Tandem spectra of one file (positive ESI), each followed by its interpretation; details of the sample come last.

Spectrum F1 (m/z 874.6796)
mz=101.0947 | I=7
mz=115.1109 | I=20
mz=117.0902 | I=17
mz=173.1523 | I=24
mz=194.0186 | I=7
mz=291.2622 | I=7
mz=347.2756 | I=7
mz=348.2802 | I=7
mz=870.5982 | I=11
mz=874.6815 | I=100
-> No formula scored well. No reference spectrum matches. RT 7.6 min.

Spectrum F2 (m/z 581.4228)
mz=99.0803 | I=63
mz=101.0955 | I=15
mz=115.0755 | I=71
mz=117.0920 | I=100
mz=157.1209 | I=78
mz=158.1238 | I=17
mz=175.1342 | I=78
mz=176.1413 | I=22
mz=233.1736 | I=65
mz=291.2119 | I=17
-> Likely formula C30H60O10 ([M+H]+, ion C30H61O10+). RT 8.2 min.
Possible structures (probability): PPG (10), CC(O)COC(C)COC(C)COC(C)COC(C)COC(C)COC(C)COC(C)COC(C)COC(C)CO as [M+H-H2O]+ 8%; 1,5,9,13,17,21,25,29,33,37-decaoxacyclotetracontane, C1COCCCOCCCOCCCOCCCOCCCOCCCOCCCOCCCOCCCOC1 as [M+H]+ 3%; other 89%

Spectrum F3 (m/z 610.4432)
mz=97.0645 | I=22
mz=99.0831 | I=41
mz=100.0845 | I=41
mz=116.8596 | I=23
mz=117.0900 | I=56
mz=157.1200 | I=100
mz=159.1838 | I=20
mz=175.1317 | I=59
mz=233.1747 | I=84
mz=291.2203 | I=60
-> Low-mass fragments fit 159.1838 C9H23N2+. No formula scored well. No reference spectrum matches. RT 8.4 min.

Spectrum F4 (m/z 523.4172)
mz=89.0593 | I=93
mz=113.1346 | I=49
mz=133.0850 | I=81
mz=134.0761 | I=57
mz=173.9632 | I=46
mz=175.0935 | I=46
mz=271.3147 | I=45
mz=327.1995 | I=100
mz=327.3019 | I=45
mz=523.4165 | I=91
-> The ion is C28H59O8+. This scan alone may not settle the call. RT 7.4 min.

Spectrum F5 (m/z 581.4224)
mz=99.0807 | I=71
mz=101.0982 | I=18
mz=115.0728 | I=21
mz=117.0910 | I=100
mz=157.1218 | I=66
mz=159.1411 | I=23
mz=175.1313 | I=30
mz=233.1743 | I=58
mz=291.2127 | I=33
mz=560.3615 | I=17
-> Likely formula C30H60O10 ([M+H]+, ion C30H61O10+). RT 8.3 min.
Possible structures (probability): PPG (10), CC(O)COC(C)COC(C)COC(C)COC(C)COC(C)COC(C)COC(C)COC(C)COC(C)CO as [M+H-H2O]+ 8%; 1,5,9,13,17,21,25,29,33,37-decaoxacyclotetracontane, C1COCCCOCCCOCCCOCCCOCCCOCCCOCCCOCCCOCCCOC1 as [M+H]+ 3%; other 89%

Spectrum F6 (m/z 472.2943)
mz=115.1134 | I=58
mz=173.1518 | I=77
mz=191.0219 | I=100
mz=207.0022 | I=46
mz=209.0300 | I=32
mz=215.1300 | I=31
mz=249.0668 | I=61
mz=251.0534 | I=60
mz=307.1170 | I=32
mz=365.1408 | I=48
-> Low-mass fragments fit 115.1134 C7H15O+. No formula scored well. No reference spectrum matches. RT 7.8 min.

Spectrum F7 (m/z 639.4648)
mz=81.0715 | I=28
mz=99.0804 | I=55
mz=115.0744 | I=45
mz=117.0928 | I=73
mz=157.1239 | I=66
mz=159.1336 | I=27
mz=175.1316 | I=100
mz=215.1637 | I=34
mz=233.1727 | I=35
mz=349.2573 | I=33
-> Best ion formula, uncertain: C33H67O11+. This scan alone may not settle the call. RT 8.6 min.

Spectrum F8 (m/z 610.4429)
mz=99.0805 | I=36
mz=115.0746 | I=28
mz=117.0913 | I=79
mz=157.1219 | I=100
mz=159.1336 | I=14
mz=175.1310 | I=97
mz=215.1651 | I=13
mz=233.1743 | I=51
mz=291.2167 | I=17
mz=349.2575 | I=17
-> Tentative formulas, best first: C31H65NO8P+ (score 0.54, explains 83%); C33H60N3O7+ (score 0.09, explains 83%). The first would be C31H64NO8P as [M+H]+. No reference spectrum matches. RT 8.4 min.

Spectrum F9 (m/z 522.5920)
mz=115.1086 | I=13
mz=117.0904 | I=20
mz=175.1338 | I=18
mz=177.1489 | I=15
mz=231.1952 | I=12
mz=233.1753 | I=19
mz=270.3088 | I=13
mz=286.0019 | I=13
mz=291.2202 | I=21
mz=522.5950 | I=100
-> Best ion formula, uncertain: C36H76N+. This scan alone may not settle the call. Some main peaks are unassigned, so the spectrum may be mixed. RT 9.8 min.

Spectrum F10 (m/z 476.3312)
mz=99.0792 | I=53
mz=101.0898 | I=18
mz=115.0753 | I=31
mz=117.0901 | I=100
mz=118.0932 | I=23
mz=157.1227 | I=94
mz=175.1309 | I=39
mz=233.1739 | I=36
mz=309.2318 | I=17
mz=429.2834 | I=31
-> Tentative formulas, best first: C28H46NO5+ (score 0.10, explains 72%). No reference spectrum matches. RT 7.5 min.

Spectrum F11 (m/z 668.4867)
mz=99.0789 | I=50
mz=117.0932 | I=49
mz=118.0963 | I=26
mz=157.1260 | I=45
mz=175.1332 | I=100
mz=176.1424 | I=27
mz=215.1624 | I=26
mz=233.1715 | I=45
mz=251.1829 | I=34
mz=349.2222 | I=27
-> Low-mass fragments fit 118.0963 C4H12N3O+. No formula scored well. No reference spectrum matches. RT 8.7 min.

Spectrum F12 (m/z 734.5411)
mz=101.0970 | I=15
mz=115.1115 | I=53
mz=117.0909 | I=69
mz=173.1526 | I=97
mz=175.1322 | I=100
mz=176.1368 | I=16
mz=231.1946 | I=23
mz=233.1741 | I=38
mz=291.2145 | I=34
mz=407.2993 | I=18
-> No formula scored well. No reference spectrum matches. RT 9.5 min.

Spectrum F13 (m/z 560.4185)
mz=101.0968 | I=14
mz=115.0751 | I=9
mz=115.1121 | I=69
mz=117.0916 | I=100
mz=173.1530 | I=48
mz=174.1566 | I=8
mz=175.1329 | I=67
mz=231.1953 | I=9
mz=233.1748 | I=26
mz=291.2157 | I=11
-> Tentative formulas, best first: C30H58NO8+ (score 0.20, explains 83%). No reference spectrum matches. RT 8.5 min.

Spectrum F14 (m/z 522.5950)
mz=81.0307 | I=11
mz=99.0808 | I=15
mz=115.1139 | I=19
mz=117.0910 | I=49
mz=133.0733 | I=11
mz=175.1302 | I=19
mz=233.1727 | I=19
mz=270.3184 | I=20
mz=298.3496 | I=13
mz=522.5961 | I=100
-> Best ion formula, uncertain: C36H76N+. This scan alone may not settle the call. Some main peaks are unassigned, so the spectrum may be mixed. RT 9.9 min.

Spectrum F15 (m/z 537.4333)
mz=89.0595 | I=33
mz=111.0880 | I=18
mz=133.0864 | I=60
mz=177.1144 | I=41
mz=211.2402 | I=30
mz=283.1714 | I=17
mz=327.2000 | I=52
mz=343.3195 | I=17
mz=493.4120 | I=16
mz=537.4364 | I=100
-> Likely formula C29H60O8 ([M+H]+, ion C29H61O8+). This scan alone may not settle the call. RT 7.7 min.
Possible structures for C29H60O8 [M+H]+ (probability): CCCCCCCCCCCCCCCOCCOCCOCCOCCOCCOCCOCCO 26%; other 74%

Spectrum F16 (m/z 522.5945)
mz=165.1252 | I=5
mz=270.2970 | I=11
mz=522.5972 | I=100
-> Best ion formula, uncertain: C36H76N+. This scan alone may not settle the call. RT 9.3 min.

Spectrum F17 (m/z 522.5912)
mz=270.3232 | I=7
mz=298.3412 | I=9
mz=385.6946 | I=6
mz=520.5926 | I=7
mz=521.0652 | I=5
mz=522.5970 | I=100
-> Best ion formula, uncertain: C36H76N+. This scan alone may not settle the call. RT 9.1 min.

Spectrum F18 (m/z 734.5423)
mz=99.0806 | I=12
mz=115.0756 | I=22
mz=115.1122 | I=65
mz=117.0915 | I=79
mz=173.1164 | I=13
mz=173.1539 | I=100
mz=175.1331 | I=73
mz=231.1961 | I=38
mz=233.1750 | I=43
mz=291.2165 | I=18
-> Tentative formulas, best first: C39H76NO11+ (score 0.27, explains 87%). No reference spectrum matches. RT 9.6 min.

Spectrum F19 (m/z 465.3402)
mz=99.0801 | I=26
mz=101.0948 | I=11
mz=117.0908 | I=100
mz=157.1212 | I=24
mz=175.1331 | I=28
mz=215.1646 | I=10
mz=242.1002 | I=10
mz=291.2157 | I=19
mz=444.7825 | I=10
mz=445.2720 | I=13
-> Best ion formula, uncertain: C24H49O8+. RT 7.5 min.
Possible structures for C24H50O9 [M+H-H2O]+ (probability): PPG (8), CC(O)COC(C)COC(C)COC(C)COC(C)COC(C)COC(C)COC(C)CO 31%; other 69%

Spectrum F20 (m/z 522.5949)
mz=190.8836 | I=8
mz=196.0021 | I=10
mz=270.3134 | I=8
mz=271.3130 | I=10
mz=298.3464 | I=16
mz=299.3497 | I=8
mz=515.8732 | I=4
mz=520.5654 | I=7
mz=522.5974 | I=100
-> Best ion formula, uncertain: C36H76N+. RT 8.7 min.

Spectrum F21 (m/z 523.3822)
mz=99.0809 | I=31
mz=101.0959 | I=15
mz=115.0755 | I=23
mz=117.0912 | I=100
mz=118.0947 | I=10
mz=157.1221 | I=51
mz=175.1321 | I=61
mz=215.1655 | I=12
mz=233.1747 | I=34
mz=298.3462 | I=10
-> Likely formula C27H54O9 ([M+H]+, ion C27H55O9+). Class: Organooxygen compounds. RT 7.9 min.

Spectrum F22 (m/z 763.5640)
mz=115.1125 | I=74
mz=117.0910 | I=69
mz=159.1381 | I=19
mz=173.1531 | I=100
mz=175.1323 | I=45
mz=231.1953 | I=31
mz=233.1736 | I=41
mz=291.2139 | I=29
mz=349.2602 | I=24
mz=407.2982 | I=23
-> No formula scored well. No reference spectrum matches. RT 9.7 min.

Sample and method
Organism or sample type: Homo sapiens
Instrument: maXis
Sample metadata: material: skin swab, armpit; time: Week 3; clinical group: healthy; method: reverse phase C18, positive ESI, Maxis Impact II
Dataset: Lululemon clothes study
Tags: clothes, beauty
Accession: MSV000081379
